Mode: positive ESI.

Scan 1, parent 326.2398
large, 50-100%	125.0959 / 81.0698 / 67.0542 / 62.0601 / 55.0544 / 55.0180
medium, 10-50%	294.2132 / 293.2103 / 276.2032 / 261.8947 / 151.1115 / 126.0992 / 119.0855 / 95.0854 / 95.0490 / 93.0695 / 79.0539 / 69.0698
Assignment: The ion is C19H33O4+. The selected precursor is its M+1 isotope peak. (p = 0.97). Retention time: 473 s.

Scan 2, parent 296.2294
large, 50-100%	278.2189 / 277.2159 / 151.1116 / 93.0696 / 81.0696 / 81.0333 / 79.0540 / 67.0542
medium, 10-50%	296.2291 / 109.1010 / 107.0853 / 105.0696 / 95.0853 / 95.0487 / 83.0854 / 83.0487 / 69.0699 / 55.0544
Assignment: The ion is C18H31O3+. Likely class: Fatty Acyls. The selected precursor is its M+1 isotope peak. (p = 0.98). Retention time: 446 s.

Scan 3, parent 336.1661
large, 50-100%	206.1171 [C12H16NO2+] / 107.0488 [C7H7O+]
medium, 10-50%	318.1533 / 300.1436 / 272.1492 [C14H18N5O+ (CH2O2 + H2O lost)] / 194.1171 [C11H16NO2+] / 125.0470 [C6H7NO2+•] / 120.0807 [C8H10N+] / 114.0912 [C6H12NO+] / 100.0754 [C5H10NO+] / 86.0961 [C5H12N+] / 72.0806 [C4H10N+] / 70.0650 [C4H8N+]
small, 0-10%	276.1328 [C14H18N3O3+ (CH4N2O lost)] / 258.1227 [C14H16N3O2+ (CH6N2O2 lost)] / 240.1227 [C12H18NO4+ (C3H4N4 lost)] / 149.0592 [C9H9O2+] / 84.0806 [C5H10N+]
Assignment: Tentative composition C15H22N5O4+. (p = 0.71). Retention time: 198 s.

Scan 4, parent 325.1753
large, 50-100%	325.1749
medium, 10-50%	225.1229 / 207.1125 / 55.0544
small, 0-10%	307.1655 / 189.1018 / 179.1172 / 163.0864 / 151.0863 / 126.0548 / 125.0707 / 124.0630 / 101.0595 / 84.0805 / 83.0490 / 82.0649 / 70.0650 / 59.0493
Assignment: Neutral losses: H2O to 307.1655. Ranked ion formulas (unconfirmed): C16H25N2O5+, score 0.94. The first would be C16H24N2O5 as [M+H]+. Under C16H25N2O5+: peaks explained: 307.1655 C16H23N2O4+, 225.1229 C11H17N2O3+, 207.1125 C11H15N2O2+, 189.1018 C11H13N2O+, 179.1172 C10H15N2O+, 163.0864 C9H11N2O+, 151.0863 C8H11N2O+, 126.0548 C6H8NO2+, 125.0707 C6H9N2O+, 101.0595 C5H9O2+, 84.0805 C5H10N+, 83.0490 C5H7O+, 82.0649 C5H8N+, 70.0650 C4H8N+, 59.0493 C3H7O+, 55.0544 C4H7+. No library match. Retention time: 219 s.

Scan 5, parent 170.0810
large, 50-100%	170.0808 [C8H12NO3+ (precursor)]
medium, 10-50%	152.0706 [C8H10NO2+ (H2O lost)] / 146.9612 / 142.0861 [C7H12NO2+ (CO lost)] / 134.0598 [C8H8NO+ (2 H2O lost)] / 128.9505 / 128.0705 [C6H10NO2+ (C2H2O lost)] / 126.0549 [C6H8NO2+ (C2H4O lost)] / 124.0756 [C7H10NO+ (CH2O2 lost)] / 114.9712 / 111.0437 [C6H7O2+ (C2H5NO lost)] / 110.0598 [C6H8NO+ (C2H4O2 lost)] / 96.0806 [C6H10N+ (C2H2O3 lost)] / 86.0599 [C4H8NO+ (C4H4O2 lost)] / 84.0442 [C4H6NO+ (C4H6O2 lost)] / 70.0650 [C4H8N+] / 55.9345
small, 0-10%	83.0490 [C5H7O+ (C3H5NO2 lost)]
Assignment: The ion is C8H12NO3+. Possibly formed in the source. (p = 1.00). Retention time: 76 s.

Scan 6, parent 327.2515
large, 50-100%	277.2157 [C18H29O2+ (CH6O2 lost)] / 173.1171 [C9H17O3+] / 109.1010 [C8H13+] / 98.9840 / 93.0696 [C7H9+] / 81.0697 [C6H9+] / 67.0542 [C5H7+] / 55.0543 [C4H7+]
medium, 10-50%	309.2420 [C19H33O3+ (H2O lost)] / 295.2266 [C18H31O3+ (CH4O lost)] / 135.1167 [C10H15+] / 125.0960 [C8H13O+] / 121.1007 [C9H13+] / 107.0853 [C8H11+] / 95.0853 [C7H11+] / 83.0853 [C6H11+] / 79.0540 [C6H7+] / 69.0698 [C5H9+]
Assignment: The ion is C19H35O4+. (p = 0.99). Retention time: 366 s.

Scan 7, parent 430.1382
large, 50-100%	136.0616 [C5H6N5+]
medium, 10-50%	430.1343 [C16H24N5O7S+ (precursor)] / 163.0421 [C6H11O3S+] / 145.0314 [C6H9O2S+] / 97.0283 [C5H5O2+] / 86.0962 [C5H12N+] / 84.0806 [C5H10N+] / 75.0262 [C3H7S+] / 70.0650 [C4H8N+] / 61.0107 [C2H5S+]
small, 0-10%	298.0960 [C11H16N5O3S+] / 129.1018 [C6H13N2O+] / 116.0706 [C5H10NO2+] / 114.0660 [C4H8N3O+] / 84.0442 [C4H6NO+] / 72.0806 [C4H10N+] / 69.0335 [C4H5O+] / 57.0336 [C3H5O+]
Assignment: Ion C16H24N5O7S+, likely [M+H]+ of C16H23N5O7S; structure open. Likely class: 5'-deoxyribonucleosides. (p = 0.88). Retention time: 199 s.
Possible structures for C16H23N5O7S [M+H]+ (probability): CSCC1OC(n2cnc3c(NC4OC(CO)C(O)C4O)ncnc32)C(O)C1O (in silico) 20% | none of these 80%

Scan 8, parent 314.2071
large, 50-100%	314.2065 [C15H28N3O4+ (precursor)] / 172.1077 [C7H14N3O2+]
medium, 10-50%	130.0859 [C6H12NO2+] / 86.0961 [C5H12N+] / 84.0554 [C3H6N3+] / 70.0650 [C4H8N+]
small, 0-10%	268.0933 / 197.0378 / 185.1281 / 157.1329 [C8H17N2O+] / 154.0971 [C7H12N3O+] / 116.0704 [C5H10NO2+] / 114.0659 [C4H8N3O+] / 105.0695 [C8H9+] / 100.0755 / 91.0542 / 71.0490 [C4H7O+] / 55.0545
Assignment: Ion C15H28N3O4+, likely [M+H]+ of C15H27N3O4; structure open. (p = 0.71). Retention time: 248 s.
Possible structures for C15H27N3O4 [M+H]+ (probability): CC(C)=CCCC(C(=O)O)C1CN(CC(O)CCO)C(=N)N1 45% | CC(C)CC1CC(C(=O)O)C2CN(CC(O)CCO)C(=N)N12 (in silico) 3% | none of these 52%

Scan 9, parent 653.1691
large, 50-100%	331.0804 [C17H15O7+]
medium, 10-50%	315.0493 [C16H11O7+] / 270.0519 [C15H10O5+•]
small, 0-10%	653.1664 [C29H33O17+ (precursor)] / 507.1108 / 316.0570 / 287.0552 / 286.0459 / 120.0803 / 86.0962 / 85.0281 / 84.0805 / 72.0806 / 71.0491 / 70.0651
Assignment: Tentatively COc1cc(-c2cc(=O)c3c(O)cc(OC4OC(C(=O)O)C(OC5OC(C)C(O)C(O)C5O)C(O)C4O)cc3o2)cc(OC)c1O or a related isomer (C29H32O17, [M+H]+). Likely class: Flavonoids. (p = 0.52). Retention time: 263 s.
Possible structures for C29H32O17 [M+H]+ (probability): Tricin 7-[rhamnosyl-(1->2)-galacturonide], COc1cc(-c2cc(=O)c3c(O)cc(OC4OC(C(=O)O)C(O)C(O)C4OC4OC(C)C(O)C(O)C4O)cc3o2)cc(OC)c1O 15% | COc1cc(-c2cc(=O)c3c(O)cc(OC4OC(C(=O)O)C(OC5OC(C)C(O)C(O)C5O)C(O)C4O)cc3o2)cc(OC)c1O 5% | none of these 80%

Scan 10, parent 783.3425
large, 50-100%	619.2748 / 337.1174 [C19H17N2O4+] / 279.1121 [C17H15N2O2+]
medium, 10-50%	751.3176 [C38H47N4O12+ (CH4O lost)] / 642.2621 [C32H40N3O11+] / 510.2216 [C27H32N3O7+] / 478.1969 [C26H28N3O6+] / 385.1364 [C17H23NO9+•] / 371.1606 [C20H23N2O5+] / 369.1427 [C20H21N2O5+] / 339.1327 [C19H19N2O4+] / 338.1236 / 309.1228 [C18H17N2O3+] / 297.1220 [C17H17N2O3+] / 265.1323 [C17H17N2O+] / 166.0859 [C9H12NO2+] / 140.0704 [C7H10NO2+] / 70.0650 [C4H8N+]
Assignment: Tentative composition C39H51N4O13+. (p = 0.69). Retention time: 269 s.

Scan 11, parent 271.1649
large, 50-100%	271.1644 [C13H23N2O4+ (precursor)]
medium, 10-50%	136.0754 [C8H10NO+] / 94.0649 [C6H8N+]
small, 0-10%	171.1128 [C8H15N2O2+] / 154.0858 [C8H12NO2+] / 152.0706 [C8H10NO2+] / 144.1016 [C7H14NO2+] / 126.0911 [C7H12NO+] / 108.0806 [C7H10N+] / 101.0594 [C5H9O2+] / 98.0960 [C6H12N+] / 86.0962 [C5H12N+] / 84.0807 [C5H10N+] / 83.0490 [C5H7O+] / 81.0333 [C5H5O+] / 80.0494 [C5H6N+] / 70.0649 [C4H8N+] / 55.0544 [C4H7+]
Assignment: Tentative composition C13H23N2O4+. This ion alone may not settle the call. (p = 0.73). Retention time: 199 s.

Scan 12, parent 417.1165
large, 50-100%	417.1159 [C21H21O9+ (precursor)]
medium, 10-50%	367.0796 [C20H15O7+ (CH6O2 lost)] / 263.0543 [C13H11O6+] / 221.0435 [C11H9O5+] / 207.0281 [C10H7O5+] / 192.0777 [C11H12O3+•] / 180.0774 [C10H12O3+•] / 179.0337 [C9H7O4+] / 167.0699 [C9H11O3+] / 165.0540 [C9H9O3+] / 161.0593 [C10H9O2+] / 133.0646 [C9H9O+] / 133.0282 [C8H5O2+] / 132.0567 [C9H8O+•] / 131.0489 [C9H7O+] / 105.0697 [C8H9+] / 95.0489 [C6H7O+]
small, 0-10%	123.0437 [C7H7O2+]
Assignment: Tentatively Cleomiscosin C, COc1cc(C2Oc3c(OC)cc4ccc(=O)oc4c3OC2CO)cc(OC)c1O or a related isomer (C21H20O9, [M+H]+). (p = 0.52). Retention time: 291 s.
Possible structures for C21H20O9 [M+H]+ (probability): Cleomiscosin C, COc1cc(C2Oc3c(OC)cc4ccc(=O)oc4c3OC2CO)cc(OC)c1O 15% | Clemiscosin D, COc1cc(C2Oc3c(c(OC)cc4ccc(=O)oc34)OC2CO)cc(OC)c1O 6% | Aleuritin, COc1cc(C2Oc3c(OC)cc4oc(=O)ccc4c3OC2CO)cc(OC)c1O 4% | none of these 75%

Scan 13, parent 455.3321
large, 50-100%	455.3329 [C24H48NaO6+ (precursor)]
medium, 10-50%	282.2786 / 115.0362 [C3H8NaO3+]
small, 0-10%	200.9398 / 170.1534 / 149.1328 [C11H17+] / 149.0949 [C10H13O+] / 99.8531 / 93.0703 [C7H9+]
Assignment: Tentative composition C24H48NaO6+. A better scan would help confirm this. (p = 0.85). Retention time: 529 s.
Possible structures for C24H48O6 [M+Na]+ (probability): 3-(2,3-Dihydroxypropoxy)-2-hydroxypropyl stearate, CCCCCCCCCCCCCCCCCC(=O)OCC(O)COCC(O)CO 9% | CC(C)CCCCCCCCCCCCCCC(=O)OCC(O)COCC(O)CO 3% | none of these 88%

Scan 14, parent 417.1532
large, 50-100%	181.0494 [C9H9O4+] / 167.0699 [C9H11O3+]
medium, 10-50%	387.1404 / 367.0779 / 311.1369 / 294.1113 / 192.0776 [C11H12O3+•] / 191.0700 [C11H11O3+] / 173.0594 [C11H9O2+] / 163.0753 [C10H11O2+] / 161.0589 [C10H9O2+] / 132.0568 [C9H8O+•] / 131.0489 [C9H7O+] / 130.0650 / 107.0490 [C7H7O+] / 103.0540 [C8H7+] / 95.0489 [C6H7O+] / 91.0541 [C7H7+]
Assignment: Tentative composition C22H25O8+. (p = 0.79). Retention time: 310 s.

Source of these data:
Organism or sample type: Mus musculus
MS platform: Q Exactive
Material: feces
Genotype: wild type
Extract: 70% methanol
Dataset: BAAT knockout mouse metabolome
Tags: Mouse, bile acid, BAAT
